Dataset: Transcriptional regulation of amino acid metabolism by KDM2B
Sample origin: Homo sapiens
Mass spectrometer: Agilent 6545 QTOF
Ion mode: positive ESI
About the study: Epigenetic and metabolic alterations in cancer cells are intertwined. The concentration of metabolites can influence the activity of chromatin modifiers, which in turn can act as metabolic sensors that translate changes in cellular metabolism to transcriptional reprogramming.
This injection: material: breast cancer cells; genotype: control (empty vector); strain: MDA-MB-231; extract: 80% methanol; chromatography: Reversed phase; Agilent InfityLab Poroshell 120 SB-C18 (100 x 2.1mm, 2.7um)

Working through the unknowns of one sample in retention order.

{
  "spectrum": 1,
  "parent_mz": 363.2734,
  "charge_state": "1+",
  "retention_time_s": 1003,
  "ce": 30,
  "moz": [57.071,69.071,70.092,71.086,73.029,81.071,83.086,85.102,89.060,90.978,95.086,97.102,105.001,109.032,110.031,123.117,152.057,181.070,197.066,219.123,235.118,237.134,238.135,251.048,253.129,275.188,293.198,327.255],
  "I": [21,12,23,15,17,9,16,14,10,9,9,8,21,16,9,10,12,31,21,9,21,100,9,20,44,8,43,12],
  "assignment": ["C4H9+","C5H9+","","C5H11+","C3H5O2+","C6H9+","C6H11+","C6H13+","C4H9O2+","","C7H11+","C7H13+","","","","C9H15+","","","","C10H19O5+","C10H19O6+","C10H21O6+","","","","","","C19H35O4+"]
}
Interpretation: Ion formula probably C19H39O6+. This spectrum alone may not be enough to confirm it. (p = 0.58)

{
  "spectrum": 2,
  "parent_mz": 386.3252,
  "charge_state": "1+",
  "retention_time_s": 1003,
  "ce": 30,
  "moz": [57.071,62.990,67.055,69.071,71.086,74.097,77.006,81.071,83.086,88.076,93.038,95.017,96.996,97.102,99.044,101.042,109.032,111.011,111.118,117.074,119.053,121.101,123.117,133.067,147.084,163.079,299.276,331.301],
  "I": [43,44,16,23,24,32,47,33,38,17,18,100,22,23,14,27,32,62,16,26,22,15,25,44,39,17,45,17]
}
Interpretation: Fragments with one fitting formula: 121.101 C9H13+, 111.118 C8H15+, 99.044 C5H7O2+, 97.102 C7H13+, 88.076 C4H10NO+, 83.086 C6H11+, 81.071 C6H9+, 74.097 C4H12N+, 71.086 C5H11+, 69.071 C5H9+. Formula: undetermined. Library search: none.

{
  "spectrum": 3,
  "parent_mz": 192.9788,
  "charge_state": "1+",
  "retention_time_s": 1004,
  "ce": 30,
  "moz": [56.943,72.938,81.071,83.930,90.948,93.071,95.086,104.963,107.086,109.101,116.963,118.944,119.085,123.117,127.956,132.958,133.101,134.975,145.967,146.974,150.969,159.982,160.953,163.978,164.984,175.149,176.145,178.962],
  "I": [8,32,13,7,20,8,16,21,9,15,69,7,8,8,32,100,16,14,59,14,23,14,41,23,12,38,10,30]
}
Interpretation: Reads as inorganic or metal-containing ion. (p = 0.80)
